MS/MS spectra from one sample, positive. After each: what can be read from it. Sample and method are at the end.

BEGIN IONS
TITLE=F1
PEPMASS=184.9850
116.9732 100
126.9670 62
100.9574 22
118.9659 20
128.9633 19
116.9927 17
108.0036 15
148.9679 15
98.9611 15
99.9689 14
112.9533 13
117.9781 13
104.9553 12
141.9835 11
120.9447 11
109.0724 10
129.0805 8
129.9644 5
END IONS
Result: Reads as inorganic or metal-containing ion. Estimated probability 0.80. Retention 11.4 min.

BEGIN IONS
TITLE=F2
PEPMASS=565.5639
282.2797 100 C18H36NO+
310.3170 53
309.3301 26
299.3155 19
311.3159 19
283.2794 14
95.0876 13
310.2862 13
327.3441 11
563.3607 11
312.3191 9
498.9659 9
252.0376 8
403.1083 8
167.0543 8
328.3378 7
181.0803 7
296.7828 6
296.3169 6
281.2967 6 C18H37N2+
346.9977 6
425.3352 5
562.5317 5
313.1490 4
403.1630 4
END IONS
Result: [M+H]+ of C36H72N2O2; probably N-[2-(hexadecanoylamino)ethyl]octadecanamide, CCCCCCCCCCCCCCCCCC(=O)NCCNC(=O)CCCCCCCCCCCCCCC or a near isomer. Class: Fatty Acyls. A better scan would help confirm this. Estimated probability 0.74. Retention 11.5 min.
Possible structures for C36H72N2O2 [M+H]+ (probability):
N-[2-(hexadecanoylamino)ethyl]octadecanamide, CCCCCCCCCCCCCCCCCC(=O)NCCNC(=O)CCCCCCCCCCCCCCC 0.74
other 0.26

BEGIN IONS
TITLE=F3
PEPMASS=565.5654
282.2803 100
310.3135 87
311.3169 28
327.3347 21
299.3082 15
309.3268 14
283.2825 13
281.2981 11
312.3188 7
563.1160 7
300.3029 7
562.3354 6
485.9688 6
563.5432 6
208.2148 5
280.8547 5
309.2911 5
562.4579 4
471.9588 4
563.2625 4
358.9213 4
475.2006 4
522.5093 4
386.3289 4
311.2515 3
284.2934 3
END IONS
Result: The ion is C36H73N2O2+. A better scan would help confirm this. Retention 11.5 min.

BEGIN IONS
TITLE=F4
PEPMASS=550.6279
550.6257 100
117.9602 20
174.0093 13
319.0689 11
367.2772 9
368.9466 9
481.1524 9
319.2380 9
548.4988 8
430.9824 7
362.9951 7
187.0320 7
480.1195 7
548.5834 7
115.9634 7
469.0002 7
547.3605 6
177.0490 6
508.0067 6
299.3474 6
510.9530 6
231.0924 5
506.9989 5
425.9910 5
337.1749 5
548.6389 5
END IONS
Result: Ion formula probably C38H80N+. Retention 11.5 min.

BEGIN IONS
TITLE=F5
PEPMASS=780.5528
184.0747 100
146.9855 74
780.5643 45
575.5093 31
597.4903 29 C39H65O4+
722.4749 21 C38H70NNaO8P+
466.2490 17
721.4670 17
147.1187 15
140.9777 12
598.4805 12
162.9753 11 C2H5NaO5P+
152.9815 11
447.1272 10
304.9892 9
441.2217 8
357.0799 8
599.9602 8
723.4752 8
447.3119 7 C27H43O5+
721.5820 7
777.1097 7
599.4963 6
598.5162 6
505.0806 6
405.2885 6
478.3355 5
714.9608 5
591.3215 5
741.4083 4
END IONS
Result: Ion formula probably C42H80NNaO8P+. Class: Glycerophospholipids. Estimated probability 0.62. Retention 11.8 min.

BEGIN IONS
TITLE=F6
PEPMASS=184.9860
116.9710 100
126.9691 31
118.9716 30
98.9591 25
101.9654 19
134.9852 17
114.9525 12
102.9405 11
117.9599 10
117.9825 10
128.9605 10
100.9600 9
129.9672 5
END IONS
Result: Reads as inorganic or metal-containing ion. Estimated probability 0.80. Retention 11.9 min.

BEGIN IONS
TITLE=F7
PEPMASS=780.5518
146.9815 100
184.0744 91
597.4828 63
780.5544 56 precursor
721.4870 29
575.5018 25 C37H67O4+
147.9891 21
465.2390 18 C25H38O6P+
599.4842 17
598.4927 16
126.0649 16
511.0364 16
723.4858 14
144.9358 13
576.4969 13 C36H66NO4+
499.2236 13
688.3583 13
516.0788 11
184.1081 11 C6H19NO3P+
707.4611 11 C40H68O8P+
543.1595 11
208.0006 10 C5H7NO6P+
286.1693 10
349.0233 10
716.5099 10
245.2222 10
597.5404 10
200.9534 9
725.1711 9
486.3027 9
185.0780 9
445.0179 8
695.9395 8
644.0119 7
287.1198 6
255.3154 5
END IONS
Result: Ion formula probably C44H79NO8P+. Class: Glycerophospholipids. Estimated probability 0.79. Retention 11.9 min.

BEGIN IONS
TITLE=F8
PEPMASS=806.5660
146.9833 100 C4H4O4P+
747.4830 45
803.5742 32
621.4761 30
623.5094 23
624.4996 23
804.0831 23
745.4709 20
601.5123 19
806.5617 18 precursor
625.5071 16
121.1017 16 C9H13+
759.5142 16
140.9826 16
135.1164 15 C10H15+
783.1953 15
586.5003 14
467.2370 14
261.1236 14
107.9644 13
746.4841 13
803.1014 13
603.4420 13 C33H64O7P+
804.6098 13
749.4913 12
468.2541 11
352.8807 11
749.7122 11
748.4705 10
673.1085 10
305.2497 9 C20H33O2+
804.5629 9
602.5258 9
626.5388 9
651.1530 9
538.2354 9
END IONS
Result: Tentatively the lipid PC O-36:4;O (C44H82NO8P, [M+Na]+). Estimated probability 0.57. Retention 12.1 min.

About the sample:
MS platform: maXis
Method: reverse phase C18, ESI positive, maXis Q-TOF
Run type: blank
Dataset: IIN - Fungus-growing T. septentrionalis Gardens Extracts LC-MS/MS
